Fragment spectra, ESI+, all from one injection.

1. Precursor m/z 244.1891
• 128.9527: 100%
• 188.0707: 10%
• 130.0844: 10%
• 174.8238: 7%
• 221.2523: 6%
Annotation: Ion formula probably C13H26NO3+. Another ion of the same compound would help confirm this. Some main peaks are unassigned, so the spectrum may be mixed. Retention time: 3.9 min.

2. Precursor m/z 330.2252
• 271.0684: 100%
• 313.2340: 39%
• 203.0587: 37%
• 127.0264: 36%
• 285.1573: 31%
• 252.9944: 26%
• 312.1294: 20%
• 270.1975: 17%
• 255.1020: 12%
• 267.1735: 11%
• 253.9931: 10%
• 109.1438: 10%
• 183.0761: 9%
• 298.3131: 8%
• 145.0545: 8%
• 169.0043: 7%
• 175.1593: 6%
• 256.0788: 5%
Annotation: Composition C17H32NO5+; not identified further. A better scan would help confirm this. Some main peaks are unassigned, so the spectrum may be mixed. Retention time: 4.0 min.

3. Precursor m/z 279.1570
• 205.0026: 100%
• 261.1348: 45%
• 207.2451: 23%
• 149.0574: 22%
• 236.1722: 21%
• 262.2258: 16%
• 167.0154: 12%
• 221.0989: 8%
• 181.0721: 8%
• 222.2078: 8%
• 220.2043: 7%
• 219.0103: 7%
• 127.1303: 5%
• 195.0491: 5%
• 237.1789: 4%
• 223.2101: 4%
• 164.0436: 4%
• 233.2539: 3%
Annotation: Ion formula probably C16H23O4+. A better scan would help confirm this. Some main peaks are unassigned, so the spectrum may be mixed. Retention time: 4.0 min.

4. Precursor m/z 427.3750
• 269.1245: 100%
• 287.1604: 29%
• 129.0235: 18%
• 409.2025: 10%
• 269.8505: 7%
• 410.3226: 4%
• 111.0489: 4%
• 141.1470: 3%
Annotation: Composition C26H51O4+; not identified further. A better scan would help confirm this. Some main peaks are unassigned, so the spectrum may be mixed. Retention time: 4.1 min.

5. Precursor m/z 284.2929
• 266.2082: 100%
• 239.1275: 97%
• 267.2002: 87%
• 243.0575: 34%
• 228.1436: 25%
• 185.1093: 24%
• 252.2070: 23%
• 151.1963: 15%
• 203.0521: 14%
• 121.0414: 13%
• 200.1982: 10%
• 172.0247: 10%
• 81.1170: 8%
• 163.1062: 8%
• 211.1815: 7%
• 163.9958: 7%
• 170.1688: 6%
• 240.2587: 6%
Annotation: Ion formula probably C18H38NO+. Some main peaks are unassigned, so the spectrum may be mixed. Retention time: 4.2 min.

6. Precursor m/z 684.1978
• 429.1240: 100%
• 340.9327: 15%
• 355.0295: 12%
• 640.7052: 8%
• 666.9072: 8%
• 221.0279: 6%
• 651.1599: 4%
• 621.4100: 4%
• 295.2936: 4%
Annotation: Likely siloxane background ion. A better scan would help confirm this. Confidence 0.93. Retention time: 4.2 min.

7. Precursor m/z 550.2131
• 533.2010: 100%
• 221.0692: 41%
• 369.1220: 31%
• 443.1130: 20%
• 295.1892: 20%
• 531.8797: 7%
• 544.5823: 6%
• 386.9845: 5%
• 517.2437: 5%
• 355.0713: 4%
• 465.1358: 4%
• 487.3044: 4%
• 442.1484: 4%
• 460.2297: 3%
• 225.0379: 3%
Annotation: Likely siloxane background ion. A better scan would help confirm this. Confidence 0.93. Retention time: 4.2 min.

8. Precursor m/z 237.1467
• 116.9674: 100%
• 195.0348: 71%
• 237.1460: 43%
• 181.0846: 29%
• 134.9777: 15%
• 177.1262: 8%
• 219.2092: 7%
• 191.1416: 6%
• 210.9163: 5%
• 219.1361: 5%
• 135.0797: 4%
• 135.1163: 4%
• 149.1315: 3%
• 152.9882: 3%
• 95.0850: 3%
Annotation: Precursor loses C4H8 to 181.0846. Ion formula probably C14H21O3+. This spectrum alone may not be enough to confirm it. Some main peaks are unassigned, so the spectrum may be mixed. Retention time: 4.3 min.

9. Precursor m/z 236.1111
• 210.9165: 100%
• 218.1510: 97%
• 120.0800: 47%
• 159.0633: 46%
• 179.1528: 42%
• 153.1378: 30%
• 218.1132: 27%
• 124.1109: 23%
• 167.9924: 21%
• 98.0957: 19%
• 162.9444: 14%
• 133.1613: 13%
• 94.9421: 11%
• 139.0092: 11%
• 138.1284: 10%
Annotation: Fragments with one fitting formula: 124.1109 C8H14N+, 120.0800 C8H10N+, 98.0957 C6H12N+. Retention time: 4.4 min.

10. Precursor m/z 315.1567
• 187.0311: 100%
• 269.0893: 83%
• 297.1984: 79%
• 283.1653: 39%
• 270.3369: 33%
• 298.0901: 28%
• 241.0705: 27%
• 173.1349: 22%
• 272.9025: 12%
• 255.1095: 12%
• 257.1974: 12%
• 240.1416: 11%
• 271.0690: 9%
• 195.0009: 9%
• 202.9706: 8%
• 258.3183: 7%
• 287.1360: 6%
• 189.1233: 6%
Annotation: Composition C19H23O4+; not identified further. A better scan would help confirm this. Some main peaks are unassigned, so the spectrum may be mixed. Retention time: 4.5 min.

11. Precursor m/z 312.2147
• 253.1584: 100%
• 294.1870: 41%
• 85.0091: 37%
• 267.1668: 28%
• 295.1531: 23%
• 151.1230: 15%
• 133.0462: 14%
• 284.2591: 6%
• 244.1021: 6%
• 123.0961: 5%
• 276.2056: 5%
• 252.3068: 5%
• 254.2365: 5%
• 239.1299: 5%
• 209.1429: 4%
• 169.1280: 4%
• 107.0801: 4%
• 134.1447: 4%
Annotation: Composition C17H30NO4+; not identified further. A better scan would help confirm this. Some main peaks are unassigned, so the spectrum may be mixed. Retention time: 4.5 min.

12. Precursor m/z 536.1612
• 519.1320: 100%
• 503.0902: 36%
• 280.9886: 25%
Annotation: Likely siloxane background ion. A better scan would help confirm this. Confidence 0.93. Retention time: 4.6 min.

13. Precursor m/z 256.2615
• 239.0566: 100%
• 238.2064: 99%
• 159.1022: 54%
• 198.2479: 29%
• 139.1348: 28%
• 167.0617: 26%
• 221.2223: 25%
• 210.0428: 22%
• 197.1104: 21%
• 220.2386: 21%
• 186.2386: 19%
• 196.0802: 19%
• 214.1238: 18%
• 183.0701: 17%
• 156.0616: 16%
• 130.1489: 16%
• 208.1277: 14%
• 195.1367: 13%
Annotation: Ion formula probably C16H34NO+. Some main peaks are unassigned, so the spectrum may be mixed. Retention time: 4.6 min.

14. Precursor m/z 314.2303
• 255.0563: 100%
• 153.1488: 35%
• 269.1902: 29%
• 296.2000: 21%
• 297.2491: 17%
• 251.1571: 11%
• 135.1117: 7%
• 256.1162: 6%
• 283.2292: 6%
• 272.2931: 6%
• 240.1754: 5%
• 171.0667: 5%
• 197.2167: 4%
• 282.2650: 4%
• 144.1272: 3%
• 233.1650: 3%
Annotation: Composition C17H32NO4+; not identified further. A better scan would help confirm this. Some main peaks are unassigned, so the spectrum may be mixed. Retention time: 4.7 min.

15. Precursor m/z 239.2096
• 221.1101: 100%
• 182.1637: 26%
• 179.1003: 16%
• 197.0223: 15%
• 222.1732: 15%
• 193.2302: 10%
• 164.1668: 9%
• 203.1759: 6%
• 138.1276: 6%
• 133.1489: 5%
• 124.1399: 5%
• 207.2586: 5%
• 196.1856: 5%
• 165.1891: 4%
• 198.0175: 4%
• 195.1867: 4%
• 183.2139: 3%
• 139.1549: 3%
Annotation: Composition C14H27N2O+; not identified further. A better scan would help confirm this. Some main peaks are unassigned, so the spectrum may be mixed. Retention time: 4.8 min.

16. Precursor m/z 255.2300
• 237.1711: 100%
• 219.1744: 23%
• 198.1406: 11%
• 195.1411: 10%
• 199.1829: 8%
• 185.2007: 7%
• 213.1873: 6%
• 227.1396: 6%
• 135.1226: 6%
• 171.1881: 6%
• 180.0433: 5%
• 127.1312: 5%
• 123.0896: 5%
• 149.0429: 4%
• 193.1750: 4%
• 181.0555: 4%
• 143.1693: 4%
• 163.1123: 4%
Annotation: Ion formula probably C16H31O2+. A better scan would help confirm this. Some main peaks are unassigned, so the spectrum may be mixed. Retention time: 4.9 min.

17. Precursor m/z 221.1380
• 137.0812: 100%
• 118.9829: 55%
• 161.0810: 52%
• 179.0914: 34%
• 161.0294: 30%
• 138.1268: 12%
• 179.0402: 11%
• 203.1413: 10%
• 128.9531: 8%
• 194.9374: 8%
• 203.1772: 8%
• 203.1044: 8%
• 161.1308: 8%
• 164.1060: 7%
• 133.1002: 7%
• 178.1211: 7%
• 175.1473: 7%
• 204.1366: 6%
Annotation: Precursor loses C3H6 to 179.0914. Fragments with one fitting formula: 164.1060 C10H14NO+, 161.1308 C12H17+, 161.0810 C8H9N4+, 138.1268 C9H16N+, 137.0812 C6H9N4+. Retention time: 5.0 min.

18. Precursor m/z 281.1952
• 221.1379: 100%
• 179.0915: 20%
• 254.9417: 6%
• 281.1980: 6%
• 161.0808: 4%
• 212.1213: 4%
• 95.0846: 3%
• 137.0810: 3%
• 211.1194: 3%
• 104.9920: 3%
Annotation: Tentative formulas, best first: C14H25N4O2+, score 0.13. Retention time: 5.0 min.

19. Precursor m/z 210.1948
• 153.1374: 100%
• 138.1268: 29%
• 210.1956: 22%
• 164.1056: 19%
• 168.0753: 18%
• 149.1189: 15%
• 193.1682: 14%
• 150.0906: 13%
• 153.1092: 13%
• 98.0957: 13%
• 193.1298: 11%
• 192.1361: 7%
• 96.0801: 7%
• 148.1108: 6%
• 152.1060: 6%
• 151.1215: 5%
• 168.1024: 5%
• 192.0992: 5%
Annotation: Precursor loses NH3 to 193.1682. Ion formula probably C12H24N3+. Confidence 0.56. Retention time: 5.1 min.

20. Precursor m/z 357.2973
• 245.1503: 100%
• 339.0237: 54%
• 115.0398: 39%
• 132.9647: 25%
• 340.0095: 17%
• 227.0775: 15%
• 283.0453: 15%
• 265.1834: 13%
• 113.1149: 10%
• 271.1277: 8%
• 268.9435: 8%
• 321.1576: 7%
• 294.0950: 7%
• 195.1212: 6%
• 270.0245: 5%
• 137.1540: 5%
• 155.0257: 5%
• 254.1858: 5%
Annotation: Ion formula probably C21H41O4+. A better scan would help confirm this. Some main peaks are unassigned, so the spectrum may be mixed. Retention time: 5.1 min.

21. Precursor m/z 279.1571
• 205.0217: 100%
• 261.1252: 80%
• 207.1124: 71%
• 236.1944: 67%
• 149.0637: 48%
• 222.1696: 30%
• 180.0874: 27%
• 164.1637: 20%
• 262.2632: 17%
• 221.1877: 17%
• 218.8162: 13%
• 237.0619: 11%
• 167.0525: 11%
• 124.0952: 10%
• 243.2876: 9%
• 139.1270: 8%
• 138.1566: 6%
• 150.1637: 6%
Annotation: Ion formula probably C16H23O4+. A better scan would help confirm this. Some main peaks are unassigned, so the spectrum may be mixed. Retention time: 5.2 min.

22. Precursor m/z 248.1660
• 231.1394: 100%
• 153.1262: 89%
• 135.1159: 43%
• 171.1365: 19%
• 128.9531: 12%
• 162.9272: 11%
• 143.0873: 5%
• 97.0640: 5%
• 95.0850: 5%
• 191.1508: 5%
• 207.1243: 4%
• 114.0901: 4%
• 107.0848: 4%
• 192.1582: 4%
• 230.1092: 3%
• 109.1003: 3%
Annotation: Precursor loses NH3 to 231.1394. Ion formula probably C12H26NO2S+. Confidence 0.80. Retention time: 5.2 min.

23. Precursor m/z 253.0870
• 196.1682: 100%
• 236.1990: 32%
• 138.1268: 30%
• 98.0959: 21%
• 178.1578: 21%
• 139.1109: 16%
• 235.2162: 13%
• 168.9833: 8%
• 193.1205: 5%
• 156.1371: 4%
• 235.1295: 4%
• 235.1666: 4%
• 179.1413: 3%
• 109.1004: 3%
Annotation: Fragments with one fitting formula: 139.1109 C9H15O+. Retention time: 5.3 min.

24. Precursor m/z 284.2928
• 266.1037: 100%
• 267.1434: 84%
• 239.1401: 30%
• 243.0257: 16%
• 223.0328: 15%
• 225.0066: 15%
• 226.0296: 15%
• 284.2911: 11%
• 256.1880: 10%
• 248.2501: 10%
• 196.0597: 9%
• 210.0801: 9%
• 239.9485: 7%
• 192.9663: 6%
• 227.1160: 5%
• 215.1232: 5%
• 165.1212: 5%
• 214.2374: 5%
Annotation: Ion formula probably C18H38NO+. Some main peaks are unassigned, so the spectrum may be mixed. Retention time: 5.4 min.

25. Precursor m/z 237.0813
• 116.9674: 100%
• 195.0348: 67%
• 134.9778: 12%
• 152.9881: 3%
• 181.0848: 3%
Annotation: Reads as calcium adduct ion (CaC8H21O3S+). Confidence 0.93. Retention time: 5.5 min.

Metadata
Organism: Mus musculus
Preparation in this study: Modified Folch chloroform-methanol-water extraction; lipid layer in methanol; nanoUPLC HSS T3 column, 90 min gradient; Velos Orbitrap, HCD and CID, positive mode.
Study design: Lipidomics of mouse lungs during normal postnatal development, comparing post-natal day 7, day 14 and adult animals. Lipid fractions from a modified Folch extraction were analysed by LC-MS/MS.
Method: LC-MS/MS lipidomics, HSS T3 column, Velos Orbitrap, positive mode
Strain: C57BL/6J
Material: lung
Dataset: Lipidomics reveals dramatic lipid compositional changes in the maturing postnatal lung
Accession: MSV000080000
